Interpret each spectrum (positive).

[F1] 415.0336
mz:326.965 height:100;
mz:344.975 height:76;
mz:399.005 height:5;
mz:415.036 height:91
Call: Reads as inorganic or metal-containing ion. Retention time: 58.8 min.

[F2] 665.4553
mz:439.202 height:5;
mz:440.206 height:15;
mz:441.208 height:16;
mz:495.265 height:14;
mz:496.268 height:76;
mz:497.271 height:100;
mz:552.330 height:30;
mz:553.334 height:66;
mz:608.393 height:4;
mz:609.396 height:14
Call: Ion formula probably C42H64O4P+. What was isolated is the M+2 isotope of that ion. Retention time: 58.9 min.

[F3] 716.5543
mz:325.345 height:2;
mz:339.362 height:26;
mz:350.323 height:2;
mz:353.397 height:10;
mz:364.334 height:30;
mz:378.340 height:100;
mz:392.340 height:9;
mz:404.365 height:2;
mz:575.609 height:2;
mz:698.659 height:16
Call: Ion formula probably C40H79NO7P+. This scan alone may not settle the call. Retention time: 59.2 min.

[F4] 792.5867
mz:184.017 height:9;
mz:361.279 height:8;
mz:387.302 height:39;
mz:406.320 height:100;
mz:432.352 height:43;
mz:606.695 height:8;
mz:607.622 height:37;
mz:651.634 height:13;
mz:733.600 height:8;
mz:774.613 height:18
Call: Ion formula probably C46H83NO7P+. This scan alone may not settle the call. Retention time: 60.1 min.

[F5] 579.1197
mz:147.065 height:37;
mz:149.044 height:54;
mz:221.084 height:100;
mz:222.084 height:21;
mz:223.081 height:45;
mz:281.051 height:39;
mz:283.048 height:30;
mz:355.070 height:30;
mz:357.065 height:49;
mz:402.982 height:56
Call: Fragments with one fitting formula: 149.044 C5H9O5+. Retention time: 58.8 min.

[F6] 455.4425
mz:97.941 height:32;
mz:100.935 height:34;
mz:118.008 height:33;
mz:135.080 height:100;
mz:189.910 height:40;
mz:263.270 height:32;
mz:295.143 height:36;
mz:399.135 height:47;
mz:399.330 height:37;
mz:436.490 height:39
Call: Ion formula probably C29H59O3+. This scan alone may not settle the call. Retention time: 59.9 min.

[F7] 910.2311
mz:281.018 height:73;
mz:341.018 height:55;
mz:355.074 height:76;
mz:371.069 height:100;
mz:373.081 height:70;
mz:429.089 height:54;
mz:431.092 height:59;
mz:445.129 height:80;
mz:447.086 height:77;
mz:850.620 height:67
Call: Reads as siloxane background ion. This scan alone may not settle the call. Retention time: 60.1 min.

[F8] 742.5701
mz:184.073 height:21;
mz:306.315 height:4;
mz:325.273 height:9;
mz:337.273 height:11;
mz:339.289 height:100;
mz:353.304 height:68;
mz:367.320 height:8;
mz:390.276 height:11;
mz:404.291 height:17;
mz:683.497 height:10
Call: Assigned ions: 353.304 C22H41O3+, 339.289 C21H39O3+, 184.073 C5H15NO4P+. Ion formula probably C42H81NO7P+. Retention time: 59.5 min.

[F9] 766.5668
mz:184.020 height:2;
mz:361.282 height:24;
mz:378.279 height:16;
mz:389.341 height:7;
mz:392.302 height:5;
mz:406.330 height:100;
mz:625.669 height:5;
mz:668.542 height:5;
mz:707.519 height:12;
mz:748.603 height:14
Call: Ion formula probably C44H81NO7P+. This scan alone may not settle the call. Retention time: 59.3 min.

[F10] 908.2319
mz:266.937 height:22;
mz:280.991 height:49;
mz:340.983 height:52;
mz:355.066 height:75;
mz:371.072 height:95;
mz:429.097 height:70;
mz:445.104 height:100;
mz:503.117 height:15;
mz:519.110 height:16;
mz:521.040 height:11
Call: Reads as siloxane background ion. This scan alone may not settle the call. Retention time: 60.1 min.

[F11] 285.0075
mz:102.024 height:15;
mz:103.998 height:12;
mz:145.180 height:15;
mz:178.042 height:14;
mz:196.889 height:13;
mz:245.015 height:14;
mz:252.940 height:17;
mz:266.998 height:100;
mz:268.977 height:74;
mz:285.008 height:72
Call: Tentative formulas, best first: C11H10ClN2O3S+, score 0.56. Top candidate: [M+H]+ of C11H9ClN2O3S. Assuming C11H10ClN2O3S+: fragments: 268.977 C10H6ClN2O3S+, 266.998 C11H8ClN2O2S+, 178.042 C10H9ClN+. Losses from the precursor: H2O to 266.998. Retention time: 58.8 min.

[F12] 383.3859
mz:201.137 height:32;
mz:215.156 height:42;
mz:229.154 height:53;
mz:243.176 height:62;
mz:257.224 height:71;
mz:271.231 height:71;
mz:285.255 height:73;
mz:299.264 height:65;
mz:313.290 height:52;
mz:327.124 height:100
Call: Ion formula probably C25H51O2+. Some main peaks are unassigned, so the spectrum may be mixed. Retention time: 59.9 min.

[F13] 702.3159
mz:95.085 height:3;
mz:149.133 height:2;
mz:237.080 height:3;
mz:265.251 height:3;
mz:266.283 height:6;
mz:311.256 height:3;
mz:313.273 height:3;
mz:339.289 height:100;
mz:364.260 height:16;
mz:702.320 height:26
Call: Tentative formulas, best first: C31H54NNaO13P+, score 0.55. Top candidate: [M+Na]+ of C31H54NO13P. Assuming C31H54NNaO13P+: fragment formulas: 339.289 C21H39O3+, 266.283 C18H36N+. Retention time: 59.7 min.

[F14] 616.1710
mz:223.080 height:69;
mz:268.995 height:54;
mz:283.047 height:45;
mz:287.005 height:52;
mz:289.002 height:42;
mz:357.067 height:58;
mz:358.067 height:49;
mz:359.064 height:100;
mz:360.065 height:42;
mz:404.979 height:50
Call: Tentative formulas, best first: C22H35ClN3O15+, score 0.10. Retention time: 58.9 min.

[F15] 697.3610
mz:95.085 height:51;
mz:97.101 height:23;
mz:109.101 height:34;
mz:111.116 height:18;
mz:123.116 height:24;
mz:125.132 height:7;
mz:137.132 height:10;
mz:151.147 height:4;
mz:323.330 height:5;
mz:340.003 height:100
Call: Fragments with one fitting formula: 137.132 C10H17+, 125.132 C9H17+, 123.116 C9H15+, 111.116 C8H15+, 109.101 C8H13+, 97.101 C7H13+, 95.085 C7H11+. Retention time: 59.5 min.

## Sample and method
Species: Homo sapiens
Mass spectrometer: LTQ Orbitrap Velos
Material: Calu-3 2B4 cells
Method: lipidomics, positive mode
Time: 7 hours
Treatment: mock infection
Title: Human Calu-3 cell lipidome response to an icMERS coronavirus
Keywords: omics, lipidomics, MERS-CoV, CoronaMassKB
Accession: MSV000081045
